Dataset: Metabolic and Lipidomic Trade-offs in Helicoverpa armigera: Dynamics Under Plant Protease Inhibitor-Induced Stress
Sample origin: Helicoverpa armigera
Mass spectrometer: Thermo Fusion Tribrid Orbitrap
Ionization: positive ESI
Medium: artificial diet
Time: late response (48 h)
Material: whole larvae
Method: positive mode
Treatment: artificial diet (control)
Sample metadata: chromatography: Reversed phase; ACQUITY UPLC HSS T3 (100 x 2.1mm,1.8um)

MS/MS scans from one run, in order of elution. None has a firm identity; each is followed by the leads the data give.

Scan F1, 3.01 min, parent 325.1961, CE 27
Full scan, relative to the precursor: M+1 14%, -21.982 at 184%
{"msms": [[81.069, 3, "C6H9+"], [95.085, 5, "C7H11+"], [97.100, 2, "C7H13+"], [109.100, 4, "C8H13+"], [121.100, 2, "C9H13+"], [125.095, 5, "C8H13O+"], [133.100, 3, "C10H13+"], [135.079, 2, "C9H11O+"], [135.116, 3, "C10H15+"], [148.831, 3], [148.843, 5], [148.854, 4], [148.864, 3], [162.059, 2], [163.110, 3, "C11H15O+"], [269.133, 6, "C12H22NaO5+"], [275.198, 2], [292.324, 2], [293.209, 13], [325.196, 100, "precursor"]]}
Annotation: Ion C16H30NaO5+, likely [M+Na]+ of C16H30O5; structure open. Another ion of the same compound would help confirm this. Estimated probability 0.87.

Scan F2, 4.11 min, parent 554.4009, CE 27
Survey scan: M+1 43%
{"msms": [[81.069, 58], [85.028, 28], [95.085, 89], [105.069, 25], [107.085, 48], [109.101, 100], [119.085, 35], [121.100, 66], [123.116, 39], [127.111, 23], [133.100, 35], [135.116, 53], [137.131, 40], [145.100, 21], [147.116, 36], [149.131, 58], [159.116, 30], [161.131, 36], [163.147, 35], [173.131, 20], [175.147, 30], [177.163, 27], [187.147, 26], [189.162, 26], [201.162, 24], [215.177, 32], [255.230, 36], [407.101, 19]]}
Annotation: Small ions: 163.147 C12H19+, 161.131 C12H17+, 159.116 C12H15+, 149.131 C11H17+, 147.116 C11H15+, 145.100 C11H13+, 137.131 C10H17+, 133.100 C10H13+, 123.116 C9H15+, 119.085 C9H11+, 109.101 C8H13+, 107.085 C8H11+, 105.069 C8H9+, 95.085 C7H11+, 85.028 C4H5O2+, 81.069 C6H9+. Tentative formulas, best first: C38H52NO2+ (100% of fragment height); C31H56NO7+ (100% of fragment height). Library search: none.

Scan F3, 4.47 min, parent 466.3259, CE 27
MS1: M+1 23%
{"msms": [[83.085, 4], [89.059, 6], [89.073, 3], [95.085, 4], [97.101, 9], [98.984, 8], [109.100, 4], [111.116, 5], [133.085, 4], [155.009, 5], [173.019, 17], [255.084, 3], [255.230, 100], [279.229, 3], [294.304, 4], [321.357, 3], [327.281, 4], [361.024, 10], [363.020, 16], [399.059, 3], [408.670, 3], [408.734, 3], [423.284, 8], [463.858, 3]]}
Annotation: Small ions: 97.101 C7H13+, 89.059 C4H9O2+. Tentative formulas, best first: C23H49NO6P+ (71% of fragment height). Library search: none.

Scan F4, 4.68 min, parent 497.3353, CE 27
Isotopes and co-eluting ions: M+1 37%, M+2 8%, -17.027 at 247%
{"msms": [[75.949, 11], [89.059, 34, "C4H9O2+"], [104.106, 19, "C5H14NO+"], [133.085, 25, "C6H13O3+"], [142.947, 17], [148.827, 21], [148.838, 23], [148.848, 24], [148.859, 14], [148.870, 12], [184.072, 100, "C5H15NO4P+"], [185.076, 17], [196.191, 12], [284.177, 12], [313.355, 11, "C20H45N2+"], [370.257, 12], [377.150, 19], [423.384, 11]]}
Annotation: A weak lead: LPE 18:1, C23H46NO7P, [M+NH4]+. Another ion of the same compound would help confirm this. Estimated probability 0.58.

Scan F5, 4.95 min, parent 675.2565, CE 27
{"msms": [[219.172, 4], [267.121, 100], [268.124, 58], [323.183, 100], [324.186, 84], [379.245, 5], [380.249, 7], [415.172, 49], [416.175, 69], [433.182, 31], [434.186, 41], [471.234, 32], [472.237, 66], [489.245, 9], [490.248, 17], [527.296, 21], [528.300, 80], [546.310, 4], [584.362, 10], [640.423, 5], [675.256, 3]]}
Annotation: Tentative formulas, best first: C39H40NaO9+ (89% of fragment height). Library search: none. The spectrum may be mixed.

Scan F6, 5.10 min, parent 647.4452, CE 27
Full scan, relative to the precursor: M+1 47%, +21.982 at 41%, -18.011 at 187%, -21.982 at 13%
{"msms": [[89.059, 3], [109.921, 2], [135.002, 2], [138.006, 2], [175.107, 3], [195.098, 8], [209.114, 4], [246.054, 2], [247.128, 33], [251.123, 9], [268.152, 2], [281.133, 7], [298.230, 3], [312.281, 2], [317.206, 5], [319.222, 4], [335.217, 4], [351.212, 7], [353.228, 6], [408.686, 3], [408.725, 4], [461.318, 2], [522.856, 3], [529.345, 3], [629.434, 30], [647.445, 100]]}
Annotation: Losses from the precursor: H2O to 629.434. Small ions: 89.059 C4H9O2+. Formula: undetermined. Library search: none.

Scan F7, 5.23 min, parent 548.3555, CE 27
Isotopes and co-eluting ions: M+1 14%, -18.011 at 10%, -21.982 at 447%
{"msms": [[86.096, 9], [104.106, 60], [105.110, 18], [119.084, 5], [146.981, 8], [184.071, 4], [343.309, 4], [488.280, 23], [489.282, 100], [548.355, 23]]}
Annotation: Losses from the precursor: C3H9N to 489.282. Small ions: 104.106 C5H14NO+, 86.096 C5H12N+. Formula: undetermined. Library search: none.

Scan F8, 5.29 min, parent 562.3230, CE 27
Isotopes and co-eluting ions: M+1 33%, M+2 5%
{"msms": [[86.096, 8, "C5H12N+"], [104.106, 100, "C5H14NO+"], [119.085, 4, "C9H11+"], [144.979, 4], [232.894, 4], [292.271, 3], [311.215, 4], [330.343, 4], [409.433, 3], [503.250, 43, "C23H45KO7P+"], [562.322, 14, "precursor"]]}
Annotation: A weak lead: LPC 18:0, C26H54NO7P, [M+K]+. Estimated probability 0.56.

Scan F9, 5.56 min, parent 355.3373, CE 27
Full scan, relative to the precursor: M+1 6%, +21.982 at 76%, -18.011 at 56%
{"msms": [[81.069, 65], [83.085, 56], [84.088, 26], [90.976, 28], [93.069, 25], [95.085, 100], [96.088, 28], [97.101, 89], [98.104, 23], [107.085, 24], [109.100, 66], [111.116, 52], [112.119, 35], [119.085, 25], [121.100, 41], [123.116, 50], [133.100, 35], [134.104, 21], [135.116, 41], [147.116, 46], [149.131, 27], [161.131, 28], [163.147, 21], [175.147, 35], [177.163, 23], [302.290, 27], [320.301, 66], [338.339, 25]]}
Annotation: Small ions: 149.131 C11H17+, 147.116 C11H15+, 135.116 C10H15+, 133.100 C10H13+, 123.116 C9H15+, 119.085 C9H11+, 111.116 C8H15+, 109.100 C8H13+, 107.085 C8H11+, 97.101 C7H13+, 95.085 C7H11+, 93.069 C7H9+, 83.085 C6H11+, 81.069 C6H9+. Formula: undetermined. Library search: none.

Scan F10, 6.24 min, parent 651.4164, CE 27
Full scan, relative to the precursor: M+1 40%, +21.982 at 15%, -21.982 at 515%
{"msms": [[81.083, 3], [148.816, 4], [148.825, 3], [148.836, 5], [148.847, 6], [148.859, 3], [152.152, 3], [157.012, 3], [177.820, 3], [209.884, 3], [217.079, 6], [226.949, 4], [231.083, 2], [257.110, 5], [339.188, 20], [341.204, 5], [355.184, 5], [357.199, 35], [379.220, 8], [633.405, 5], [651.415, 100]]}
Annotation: Losses from the precursor: H2O to 633.405. Formula: undetermined. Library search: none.

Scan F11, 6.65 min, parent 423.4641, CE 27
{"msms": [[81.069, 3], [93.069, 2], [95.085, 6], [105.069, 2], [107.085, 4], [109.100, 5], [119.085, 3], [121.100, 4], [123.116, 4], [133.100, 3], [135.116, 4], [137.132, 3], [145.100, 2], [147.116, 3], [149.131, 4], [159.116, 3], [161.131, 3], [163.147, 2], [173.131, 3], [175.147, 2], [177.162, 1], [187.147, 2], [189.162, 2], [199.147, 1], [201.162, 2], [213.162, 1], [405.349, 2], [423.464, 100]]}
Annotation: Small ions: 173.131 C13H17+, 163.147 C12H19+, 161.131 C12H17+, 159.116 C12H15+, 149.131 C11H17+, 147.116 C11H15+, 145.100 C11H13+, 137.132 C10H17+, 135.116 C10H15+, 133.100 C10H13+, 123.116 C9H15+, 121.100 C9H13+, 119.085 C9H11+, 109.100 C8H13+, 107.085 C8H11+, 105.069 C8H9+, 95.085 C7H11+, 93.069 C7H9+, 81.069 C6H9+. Tentative formulas, best first: C28H59N2+ (100% of fragment height). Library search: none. The spectrum may be mixed.

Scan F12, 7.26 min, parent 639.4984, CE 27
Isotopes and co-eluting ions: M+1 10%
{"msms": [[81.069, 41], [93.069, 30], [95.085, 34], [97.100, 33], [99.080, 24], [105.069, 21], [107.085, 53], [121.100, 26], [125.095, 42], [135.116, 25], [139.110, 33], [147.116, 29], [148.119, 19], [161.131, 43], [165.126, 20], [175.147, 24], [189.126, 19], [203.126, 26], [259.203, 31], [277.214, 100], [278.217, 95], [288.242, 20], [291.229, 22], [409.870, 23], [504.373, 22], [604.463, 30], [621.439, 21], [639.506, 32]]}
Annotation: Ion formula probably C37H68NO7+. The selected precursor is its M+1 isotope peak. Estimated probability 0.62.

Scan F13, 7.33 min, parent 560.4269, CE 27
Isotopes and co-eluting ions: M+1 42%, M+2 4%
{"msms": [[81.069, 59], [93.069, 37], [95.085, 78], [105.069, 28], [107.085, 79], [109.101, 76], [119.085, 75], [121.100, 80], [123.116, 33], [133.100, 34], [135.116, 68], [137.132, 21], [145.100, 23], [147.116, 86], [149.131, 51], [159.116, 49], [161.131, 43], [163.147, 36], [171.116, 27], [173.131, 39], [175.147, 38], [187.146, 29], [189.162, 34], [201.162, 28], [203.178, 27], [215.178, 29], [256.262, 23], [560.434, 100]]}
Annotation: Small ions: 161.131 C12H17+, 159.116 C12H15+, 147.116 C11H15+, 145.100 C11H13+, 137.132 C10H17+, 135.116 C10H15+, 133.100 C10H13+, 123.116 C9H15+, 121.100 C9H13+, 119.085 C9H11+, 109.101 C8H13+, 107.085 C8H11+, 105.069 C8H9+, 95.085 C7H11+, 93.069 C7H9+, 81.069 C6H9+. Tentative formulas, best first: C34H58NO5+ (100% of fragment height). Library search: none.

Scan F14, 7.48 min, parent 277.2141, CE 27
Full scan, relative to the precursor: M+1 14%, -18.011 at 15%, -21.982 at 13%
{"msms": [[79.054, 45, "C6H7+"], [81.069, 36, "C6H9+"], [91.053, 37, "C7H7+"], [93.069, 100, "C7H9+"], [95.085, 66, "C7H11+"], [105.069, 33, "C8H9+"], [107.085, 87, "C8H11+"], [119.085, 43, "C9H11+"], [121.100, 52, "C9H13+"], [133.100, 47, "C10H13+"], [135.116, 89, "C10H15+"], [148.811, 37], [148.820, 32], [148.831, 64], [148.842, 74], [148.853, 51], [148.864, 37], [161.131, 45, "C12H17+"], [165.880, 33], [224.769, 28], [235.187, 36], [241.173, 30], [277.214, 94, "precursor"]]}
Annotation: Ion formula probably C18H29O2+. This spectrum alone may not be enough to confirm it. Estimated probability 0.73.

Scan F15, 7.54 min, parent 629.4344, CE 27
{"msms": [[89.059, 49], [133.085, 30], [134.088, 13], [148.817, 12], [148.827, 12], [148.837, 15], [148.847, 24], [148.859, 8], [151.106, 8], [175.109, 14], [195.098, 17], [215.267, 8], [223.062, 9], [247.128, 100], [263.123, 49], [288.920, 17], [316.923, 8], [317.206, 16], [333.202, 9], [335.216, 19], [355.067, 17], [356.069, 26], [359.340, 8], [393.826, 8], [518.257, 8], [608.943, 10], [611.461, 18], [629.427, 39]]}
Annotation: Small ions: 151.106 C5H15N2O3+, 89.059 C4H9O2+. Formula: undetermined. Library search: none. The spectrum may be mixed.
